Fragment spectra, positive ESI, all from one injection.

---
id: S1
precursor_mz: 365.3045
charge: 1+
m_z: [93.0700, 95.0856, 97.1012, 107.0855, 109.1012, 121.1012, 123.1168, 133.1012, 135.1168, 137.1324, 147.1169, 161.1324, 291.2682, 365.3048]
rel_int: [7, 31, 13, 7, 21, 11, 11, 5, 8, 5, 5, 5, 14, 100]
label: ["C7H9+", "C7H11+", "C7H13+", "C8H11+", "C8H13+", "C9H13+", "C9H15+", "C10H13+", "C10H15+", "C10H17+", "C11H15+", "C12H17+", "C20H35O+ (C3H6O2 lost)", "precursor"]
ID: Tentatively the lipid MG 20:2 (C23H42O4, [M+H-H2O]+). tR 3866 s.

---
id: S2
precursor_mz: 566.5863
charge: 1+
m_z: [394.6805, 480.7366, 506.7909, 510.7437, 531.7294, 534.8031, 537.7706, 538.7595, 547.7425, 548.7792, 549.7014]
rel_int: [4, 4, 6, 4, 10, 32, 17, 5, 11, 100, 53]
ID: Composition C37H76NO2+; not identified further. This scan alone may not settle the call. tR 3870 s.

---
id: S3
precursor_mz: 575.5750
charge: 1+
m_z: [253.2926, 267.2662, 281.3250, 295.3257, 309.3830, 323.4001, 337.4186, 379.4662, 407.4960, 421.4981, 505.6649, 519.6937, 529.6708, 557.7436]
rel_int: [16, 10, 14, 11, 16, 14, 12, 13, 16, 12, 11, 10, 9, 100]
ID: Composition C39H75O2+; not identified further. Another ion of the same compound would help confirm this. Much of the strong signal is not assigned to this ion. tR 3870 s.

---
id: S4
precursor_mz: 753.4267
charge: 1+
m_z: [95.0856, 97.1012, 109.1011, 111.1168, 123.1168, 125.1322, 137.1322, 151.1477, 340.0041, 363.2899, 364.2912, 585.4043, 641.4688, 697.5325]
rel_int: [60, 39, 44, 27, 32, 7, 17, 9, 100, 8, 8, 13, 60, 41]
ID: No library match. Formula: undetermined. By mass alone: 151.1477 C11H19+, 137.1322 C10H17+, 125.1322 C9H17+, 123.1168 C9H15+, 111.1168 C8H15+, 109.1011 C8H13+, 97.1012 C7H13+, 95.0856 C7H11+. tR 3873 s.

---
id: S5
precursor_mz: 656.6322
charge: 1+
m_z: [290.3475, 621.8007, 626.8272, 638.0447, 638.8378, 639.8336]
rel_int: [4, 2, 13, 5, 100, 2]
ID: Tentative composition C44H82NO2+. This scan alone may not settle the call. Much of the strong signal is not assigned to this ion. tR 3874 s.

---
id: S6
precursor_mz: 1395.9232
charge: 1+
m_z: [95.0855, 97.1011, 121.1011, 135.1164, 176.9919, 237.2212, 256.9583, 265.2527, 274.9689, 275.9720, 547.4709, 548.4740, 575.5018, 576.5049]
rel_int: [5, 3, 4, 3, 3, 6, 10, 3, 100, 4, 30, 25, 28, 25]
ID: Likely formula C75H138O17P2 ([M+Na]+, ion C75H138NaO17P2+). Much of the strong signal is not assigned to this ion. tR 3891 s.

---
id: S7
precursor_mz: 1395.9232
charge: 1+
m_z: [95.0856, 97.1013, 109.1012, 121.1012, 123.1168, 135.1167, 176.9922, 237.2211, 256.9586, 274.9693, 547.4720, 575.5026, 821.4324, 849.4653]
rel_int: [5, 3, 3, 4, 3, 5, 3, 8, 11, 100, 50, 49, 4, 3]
label: ["C7H11+", null, null, "C9H13+", null, "C10H15+", null, "C16H29O+", "C3H8NaO8P2+", "C3H10NaO9P2+", null, null, null, null]
ID: Likely formula C75H138O17P2 ([M+Na]+, ion C75H138NaO17P2+). Class: Glycerophospholipids. tR 3891 s.

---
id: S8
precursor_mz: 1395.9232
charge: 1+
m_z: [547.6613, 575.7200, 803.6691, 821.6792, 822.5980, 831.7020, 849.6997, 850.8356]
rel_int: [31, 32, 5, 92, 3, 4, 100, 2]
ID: Tentative composition C75H138NaO17P2+. This scan alone may not settle the call. Much of the strong signal is not assigned to this ion. tR 3891 s.

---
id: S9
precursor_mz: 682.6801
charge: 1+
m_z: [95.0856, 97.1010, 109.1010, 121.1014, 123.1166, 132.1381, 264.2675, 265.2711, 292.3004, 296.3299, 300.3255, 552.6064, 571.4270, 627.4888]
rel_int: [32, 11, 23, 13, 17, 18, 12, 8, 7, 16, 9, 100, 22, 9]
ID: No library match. Formula: undetermined. By mass alone: 132.1381 C7H18NO+, 123.1166 C9H15+, 121.1014 C9H13+, 109.1010 C8H13+, 97.1010 C7H13+, 95.0856 C7H11+. tR 3898 s.

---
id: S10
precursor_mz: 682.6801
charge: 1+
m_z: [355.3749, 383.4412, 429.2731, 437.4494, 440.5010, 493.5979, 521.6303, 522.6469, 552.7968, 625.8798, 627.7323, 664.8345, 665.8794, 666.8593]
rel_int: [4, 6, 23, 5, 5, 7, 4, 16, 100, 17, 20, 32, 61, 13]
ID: Reads as inorganic or metal-containing ion. tR 3898 s.

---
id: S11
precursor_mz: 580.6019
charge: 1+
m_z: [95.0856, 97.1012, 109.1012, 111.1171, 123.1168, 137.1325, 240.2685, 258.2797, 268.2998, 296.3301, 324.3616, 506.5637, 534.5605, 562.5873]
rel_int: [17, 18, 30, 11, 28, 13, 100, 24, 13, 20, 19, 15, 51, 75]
label: ["C7H11+", "C7H13+", "C8H13+", "C8H15+", "C9H15+", "C10H17+", "C16H34N+", "C16H36NO+", "C18H38N+", "C20H42N+", "C22H46N+", "C35H72N+ (C3H6O2 lost)", "C36H72NO+ (C2H6O lost)", null]
ID: Likely formula C38H77NO2 ([M+H]+, ion C38H78NO2+). tR 3903 s.

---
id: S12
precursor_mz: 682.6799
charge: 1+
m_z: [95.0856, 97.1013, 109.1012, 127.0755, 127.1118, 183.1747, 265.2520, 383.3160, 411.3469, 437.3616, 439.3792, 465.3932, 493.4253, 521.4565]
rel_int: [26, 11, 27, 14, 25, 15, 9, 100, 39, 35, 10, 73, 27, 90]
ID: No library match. Formula: undetermined. By mass alone: 127.1118 C8H15O+, 127.0755 C7H11O2+, 109.1012 C8H13+, 97.1013 C7H13+, 95.0856 C7H11+. tR 3904 s.

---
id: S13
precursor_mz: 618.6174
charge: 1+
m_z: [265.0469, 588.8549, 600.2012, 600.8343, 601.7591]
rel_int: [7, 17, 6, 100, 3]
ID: Composition C41H80NO2+; not identified further. This scan alone may not settle the call. Much of the strong signal is not assigned to this ion. tR 3907 s.

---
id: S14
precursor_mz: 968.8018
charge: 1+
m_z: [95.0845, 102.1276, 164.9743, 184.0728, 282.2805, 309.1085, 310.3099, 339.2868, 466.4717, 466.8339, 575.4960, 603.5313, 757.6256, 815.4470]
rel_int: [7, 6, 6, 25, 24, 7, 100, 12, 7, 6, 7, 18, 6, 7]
label: ["C7H11+", "C6H16N+", null, "C5H15NO4P+", null, "C12H22O7P+", "C20H40NO+", null, null, null, null, null, null, null]
ID: [M+H]+ of C57H110NO8P; a weak lead is CCCCCCCCCCCC=CCCCCC(=O)OC(COC=CCCCCCCCCCCCCCC)COP(=O)(O)OCCNC(=O)CCCCCCCCCCCCCCCCC or something close to it. Class: Glycerophospholipids. tR 3908 s.
Candidates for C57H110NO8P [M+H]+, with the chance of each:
  0.05 CCCCCCC=CCCCCCCCCCC(=O)OC(COC=CCCCCCCCCCCCCCC)COP(=O)(O)OCCNC(=O)CCCCCCCCCCCCCCCCC
  0.04 CCCCCCCCC=CCCCCCCCC(=O)OC(COC=CCCCCCCCCCCCCCC)COP(=O)(O)OCCNC(=O)CCCCCCCCCCCCCCCCC
  0.04 CCCCCCCCCCCC=CCCCCC(=O)OC(COC=CCCCCCCCCCCCCCC)COP(=O)(O)OCCNC(=O)CCCCCCCCCCCCCCCCC
  0.87 something else

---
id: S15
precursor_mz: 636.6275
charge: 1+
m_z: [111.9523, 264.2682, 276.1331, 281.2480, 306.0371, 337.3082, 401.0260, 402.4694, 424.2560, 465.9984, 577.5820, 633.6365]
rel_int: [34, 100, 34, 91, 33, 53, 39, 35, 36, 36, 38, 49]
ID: Tentatively the lipid Cer 41:1;O2 (C41H81NO3, [M+H]+). tR 3909 s.

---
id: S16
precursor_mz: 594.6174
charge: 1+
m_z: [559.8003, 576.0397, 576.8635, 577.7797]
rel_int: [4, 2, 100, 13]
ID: Composition C39H80NO2+; not identified further. This scan alone may not settle the call. tR 3911 s.

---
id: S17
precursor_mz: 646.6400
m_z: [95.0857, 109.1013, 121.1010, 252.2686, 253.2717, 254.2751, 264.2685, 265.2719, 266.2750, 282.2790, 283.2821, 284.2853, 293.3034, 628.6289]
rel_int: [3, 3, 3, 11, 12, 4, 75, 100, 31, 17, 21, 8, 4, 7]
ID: Tentative composition C43H82NO2+. The selected precursor is its M+2 isotope peak. tR 3911 s.

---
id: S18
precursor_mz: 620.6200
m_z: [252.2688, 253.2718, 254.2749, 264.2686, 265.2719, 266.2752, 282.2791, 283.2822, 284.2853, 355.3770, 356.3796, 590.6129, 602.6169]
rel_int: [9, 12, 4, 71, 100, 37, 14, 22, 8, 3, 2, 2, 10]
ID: Tentative composition C41H80NO2+. The selected precursor is its M+2 isotope peak. tR 3913 s.

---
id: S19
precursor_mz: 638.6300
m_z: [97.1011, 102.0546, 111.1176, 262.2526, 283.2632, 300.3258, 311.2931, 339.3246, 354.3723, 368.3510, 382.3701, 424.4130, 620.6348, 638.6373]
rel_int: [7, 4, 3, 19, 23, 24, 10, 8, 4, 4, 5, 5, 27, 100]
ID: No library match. Formula: undetermined. By mass alone: 111.1176 C8H15+, 102.0546 C4H8NO2+, 97.1011 C7H13+. tR 3915 s.

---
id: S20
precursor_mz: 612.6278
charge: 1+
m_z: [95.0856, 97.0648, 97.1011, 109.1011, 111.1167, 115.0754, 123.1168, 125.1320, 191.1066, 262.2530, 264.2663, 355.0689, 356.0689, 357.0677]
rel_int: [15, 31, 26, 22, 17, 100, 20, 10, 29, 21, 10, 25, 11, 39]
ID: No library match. Formula: undetermined. By mass alone: 125.1320 C9H17+, 123.1168 C9H15+, 115.0754 C6H11O2+, 111.1167 C8H15+, 109.1011 C8H13+, 97.1011 C7H13+, 97.0648 C6H9O+, 95.0856 C7H11+. tR 3918 s.

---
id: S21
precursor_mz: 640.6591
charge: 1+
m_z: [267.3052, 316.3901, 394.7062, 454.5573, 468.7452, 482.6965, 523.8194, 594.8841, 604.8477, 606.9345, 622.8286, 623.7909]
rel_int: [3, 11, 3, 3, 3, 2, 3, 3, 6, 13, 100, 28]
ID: Reads as inorganic or metal-containing ion. tR 3929 s.

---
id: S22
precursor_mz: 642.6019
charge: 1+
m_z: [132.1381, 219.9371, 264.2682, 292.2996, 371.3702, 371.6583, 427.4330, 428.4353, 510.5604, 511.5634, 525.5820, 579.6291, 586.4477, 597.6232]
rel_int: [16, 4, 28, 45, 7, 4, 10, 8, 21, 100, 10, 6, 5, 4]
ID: Tentative composition C39H80NO5+. tR 3934 s.

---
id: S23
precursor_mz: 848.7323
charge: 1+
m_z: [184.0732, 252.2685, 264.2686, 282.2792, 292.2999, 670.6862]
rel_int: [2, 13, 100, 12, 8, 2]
label: [null, "C17H34N+", "C18H34N+", "C18H36NO+", "C20H38N+", null]
ID: Tentatively the lipid HexCer 46:2;O2 (C52H99NO8, [M+H-H2O]+). tR 3935 s.

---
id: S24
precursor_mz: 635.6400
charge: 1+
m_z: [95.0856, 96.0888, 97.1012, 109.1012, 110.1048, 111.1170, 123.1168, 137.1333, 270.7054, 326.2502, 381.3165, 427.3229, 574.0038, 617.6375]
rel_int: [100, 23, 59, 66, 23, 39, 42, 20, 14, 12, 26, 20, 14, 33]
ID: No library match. Formula: undetermined. By mass alone: 123.1168 C9H15+, 111.1170 C8H15+, 109.1012 C8H13+, 97.1012 C7H13+, 95.0856 C7H11+. tR 3936 s.

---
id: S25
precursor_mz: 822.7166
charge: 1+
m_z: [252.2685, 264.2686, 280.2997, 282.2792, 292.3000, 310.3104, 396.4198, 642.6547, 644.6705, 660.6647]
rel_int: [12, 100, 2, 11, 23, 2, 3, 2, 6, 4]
label: ["C17H34N+", "C18H34N+", null, "C18H36NO+", "C20H38N+", null, null, null, "C44H86NO+ (C6H10O6 lost)", null]
ID: Tentatively the lipid HexCer 44:1;O2 (C50H97NO8, [M+H-H2O]+). tR 3939 s.

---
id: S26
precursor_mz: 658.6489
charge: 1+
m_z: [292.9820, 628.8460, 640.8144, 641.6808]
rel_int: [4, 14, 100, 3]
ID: Composition C44H84NO2+; not identified further. This scan alone may not settle the call. Much of the strong signal is not assigned to this ion. tR 3948 s.

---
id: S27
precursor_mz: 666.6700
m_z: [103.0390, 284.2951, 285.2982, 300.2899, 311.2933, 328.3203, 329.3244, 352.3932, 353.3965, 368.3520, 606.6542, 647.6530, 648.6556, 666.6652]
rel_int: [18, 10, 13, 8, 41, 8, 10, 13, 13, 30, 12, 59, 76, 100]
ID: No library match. Formula: undetermined. By mass alone: 103.0390 C4H7O3+. tR 3949 s.

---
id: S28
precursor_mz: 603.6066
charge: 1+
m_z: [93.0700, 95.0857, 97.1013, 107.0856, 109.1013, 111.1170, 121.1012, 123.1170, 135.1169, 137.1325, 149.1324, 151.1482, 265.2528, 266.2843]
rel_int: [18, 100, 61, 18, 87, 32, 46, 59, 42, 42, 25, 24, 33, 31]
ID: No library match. Candidate ion formulas, none certain: C41H79O2+ (92% of fragment height). If C41H79O2+: fragments: 265.2528 C18H33O+, 151.1482 C11H19+, 149.1324 C11H17+, 137.1325 C10H17+, 135.1169 C10H15+, 123.1170 C9H15+, 121.1012 C9H13+, 111.1170 C8H15+, 109.1013 C8H13+, 107.0856 C8H11+, 97.1013 C7H13+, 95.0857 C7H11+, 93.0700 C7H9+. tR 3953 s.

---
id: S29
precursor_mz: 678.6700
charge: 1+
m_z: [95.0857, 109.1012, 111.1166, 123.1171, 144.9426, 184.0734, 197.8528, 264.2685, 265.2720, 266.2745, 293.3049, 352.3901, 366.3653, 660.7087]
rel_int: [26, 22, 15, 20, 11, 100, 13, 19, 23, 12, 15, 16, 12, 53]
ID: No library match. Formula: undetermined. By mass alone: 123.1171 C9H15+, 111.1166 C8H15+, 109.1012 C8H13+, 95.0857 C7H11+. tR 3955 s.

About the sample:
Sample origin: Homo sapiens
Acquired on: LTQ Orbitrap Velos
Sample metadata: time: 0 h; method: lipidomics LC-MS/MS positive mode, HSS T3 column, LTQ Orbitrap Velos; treatment: icMERS-CoV infection; material: primary human airway epithelial cells
Data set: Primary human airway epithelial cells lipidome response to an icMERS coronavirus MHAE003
